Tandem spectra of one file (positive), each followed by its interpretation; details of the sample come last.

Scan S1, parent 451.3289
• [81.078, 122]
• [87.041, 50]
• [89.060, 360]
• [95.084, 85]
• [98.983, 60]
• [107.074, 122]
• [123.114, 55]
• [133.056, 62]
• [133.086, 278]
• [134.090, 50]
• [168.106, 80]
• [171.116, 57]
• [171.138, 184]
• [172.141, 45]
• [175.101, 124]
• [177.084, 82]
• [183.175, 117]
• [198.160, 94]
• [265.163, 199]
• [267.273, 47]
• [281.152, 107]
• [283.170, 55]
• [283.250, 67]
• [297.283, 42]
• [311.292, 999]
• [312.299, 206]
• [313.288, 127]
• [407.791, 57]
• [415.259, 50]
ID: Fragments with one fitting formula: 171.138 C10H19O2+, 171.116 C13H15+, 89.060 C4H9O2+. Commonly read as 89.060 (polyethylene glycol unit), though other structures fit. No formula scored well. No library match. Retention 477 s.

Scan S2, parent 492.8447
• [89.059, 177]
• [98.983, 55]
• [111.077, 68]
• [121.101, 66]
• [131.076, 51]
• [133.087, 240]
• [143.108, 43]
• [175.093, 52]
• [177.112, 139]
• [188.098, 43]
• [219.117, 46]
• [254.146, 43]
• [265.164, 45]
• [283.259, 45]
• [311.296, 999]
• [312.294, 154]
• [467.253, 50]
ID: Fragments with one fitting formula: 121.101 C9H13+, 89.059 C4H9O2+. Commonly read as 89.059 (polyethylene glycol unit), though other structures fit. No formula scored well. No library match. Retention 477 s.

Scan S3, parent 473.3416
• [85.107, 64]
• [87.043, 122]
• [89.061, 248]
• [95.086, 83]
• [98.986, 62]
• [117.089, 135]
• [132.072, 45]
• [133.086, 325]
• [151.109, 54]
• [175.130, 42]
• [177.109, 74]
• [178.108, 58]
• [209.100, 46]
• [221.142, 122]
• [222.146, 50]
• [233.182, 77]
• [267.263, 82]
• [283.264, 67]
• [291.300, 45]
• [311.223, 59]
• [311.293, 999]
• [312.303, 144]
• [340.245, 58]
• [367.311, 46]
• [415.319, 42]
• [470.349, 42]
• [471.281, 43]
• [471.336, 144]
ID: Fragments with one fitting formula: 95.086 C7H11+, 87.043 C4H7O2+. No formula scored well. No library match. Retention 478 s.

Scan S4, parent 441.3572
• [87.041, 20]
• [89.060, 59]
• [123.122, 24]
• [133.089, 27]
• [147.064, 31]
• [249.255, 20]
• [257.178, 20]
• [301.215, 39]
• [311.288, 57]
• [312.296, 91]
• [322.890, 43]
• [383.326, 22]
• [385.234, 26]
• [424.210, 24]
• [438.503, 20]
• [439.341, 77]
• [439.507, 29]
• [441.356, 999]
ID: Tentative composition C26H49O5+. This scan alone may not settle the call. Retention 478 s.

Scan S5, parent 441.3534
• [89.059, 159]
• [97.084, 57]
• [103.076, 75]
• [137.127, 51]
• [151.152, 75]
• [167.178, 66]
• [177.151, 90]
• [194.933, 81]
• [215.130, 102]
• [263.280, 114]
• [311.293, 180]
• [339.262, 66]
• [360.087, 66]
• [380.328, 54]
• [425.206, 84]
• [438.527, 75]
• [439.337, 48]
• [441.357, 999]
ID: Tentative composition C24H50NaO5+. Another ion of the same compound would help confirm this. Retention 479 s.

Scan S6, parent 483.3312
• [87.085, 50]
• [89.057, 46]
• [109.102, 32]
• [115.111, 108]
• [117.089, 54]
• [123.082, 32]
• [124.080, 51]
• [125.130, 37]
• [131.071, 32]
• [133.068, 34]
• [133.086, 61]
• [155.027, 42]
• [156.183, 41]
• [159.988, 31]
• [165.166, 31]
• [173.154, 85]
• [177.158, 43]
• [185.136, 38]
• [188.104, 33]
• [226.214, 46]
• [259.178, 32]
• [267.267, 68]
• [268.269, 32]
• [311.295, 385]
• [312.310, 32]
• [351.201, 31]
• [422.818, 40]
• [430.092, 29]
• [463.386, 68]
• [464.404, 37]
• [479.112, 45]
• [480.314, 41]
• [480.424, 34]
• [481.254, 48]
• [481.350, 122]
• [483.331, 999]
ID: Tentative composition C25H48NaO7+. Another ion of the same compound would help confirm this. Retention 480 s.

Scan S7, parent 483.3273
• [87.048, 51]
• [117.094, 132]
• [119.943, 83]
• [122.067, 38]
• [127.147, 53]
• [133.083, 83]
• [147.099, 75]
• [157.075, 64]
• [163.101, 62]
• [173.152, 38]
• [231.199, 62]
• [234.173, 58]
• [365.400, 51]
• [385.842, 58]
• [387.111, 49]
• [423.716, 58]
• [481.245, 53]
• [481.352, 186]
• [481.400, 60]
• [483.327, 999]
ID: Tentative composition C25H48NaO7+. Another ion of the same compound would help confirm this. Retention 481 s.

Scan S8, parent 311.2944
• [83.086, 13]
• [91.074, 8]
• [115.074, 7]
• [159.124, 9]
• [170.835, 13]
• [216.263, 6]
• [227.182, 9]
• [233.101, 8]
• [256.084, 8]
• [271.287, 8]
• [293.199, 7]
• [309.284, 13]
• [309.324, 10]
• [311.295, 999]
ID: Tentative composition C20H39O2+. Retention 483 s.

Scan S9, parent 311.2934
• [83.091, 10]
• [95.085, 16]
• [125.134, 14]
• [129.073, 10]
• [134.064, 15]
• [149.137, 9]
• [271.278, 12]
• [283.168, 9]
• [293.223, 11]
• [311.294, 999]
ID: Tentative composition C20H39O2+. Retention 486 s.

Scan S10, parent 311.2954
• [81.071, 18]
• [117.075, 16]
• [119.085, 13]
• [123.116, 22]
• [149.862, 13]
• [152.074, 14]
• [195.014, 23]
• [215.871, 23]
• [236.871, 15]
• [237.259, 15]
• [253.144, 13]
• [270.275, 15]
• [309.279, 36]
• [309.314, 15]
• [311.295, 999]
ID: Tentative composition C20H39O2+. This scan alone may not settle the call. Retention 487 s.

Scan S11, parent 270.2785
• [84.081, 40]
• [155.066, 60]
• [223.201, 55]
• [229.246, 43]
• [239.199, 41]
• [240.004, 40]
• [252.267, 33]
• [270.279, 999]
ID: Tentative composition C17H36NO+. Retention 487 s.

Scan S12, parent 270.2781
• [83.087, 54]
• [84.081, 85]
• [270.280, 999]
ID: Tentative composition C17H36NO+. Retention 490 s.
Assigned peaks: 270.280 precursor; 84.081 C5H10N+

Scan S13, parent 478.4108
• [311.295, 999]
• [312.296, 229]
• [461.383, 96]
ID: Ion formula C26H56NO6+; adduct and structure open. Some main peaks are unassigned, so the spectrum may be mixed. Retention 491 s.

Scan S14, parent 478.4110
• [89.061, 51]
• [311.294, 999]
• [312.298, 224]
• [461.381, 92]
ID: Ion formula C26H56NO6+; adduct and structure open. Some main peaks are unassigned, so the spectrum may be mixed. Retention 492 s.

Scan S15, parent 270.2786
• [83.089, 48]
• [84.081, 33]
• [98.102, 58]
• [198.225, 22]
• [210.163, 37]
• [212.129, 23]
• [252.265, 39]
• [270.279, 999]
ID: Tentative composition C17H36NO+. Retention 492 s.

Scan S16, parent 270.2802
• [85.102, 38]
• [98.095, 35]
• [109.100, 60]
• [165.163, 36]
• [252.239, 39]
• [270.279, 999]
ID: Tentative composition C17H36NO+. Retention 493 s.

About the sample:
Species: Homo sapiens
Mass spectrometer: maXis
Study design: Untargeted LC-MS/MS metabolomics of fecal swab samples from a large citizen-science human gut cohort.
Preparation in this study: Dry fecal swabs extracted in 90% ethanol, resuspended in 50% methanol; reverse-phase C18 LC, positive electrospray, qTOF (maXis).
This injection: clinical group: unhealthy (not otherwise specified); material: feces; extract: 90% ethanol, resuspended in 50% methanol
Title: AmericanGut3K dataset
Tags: Fecal
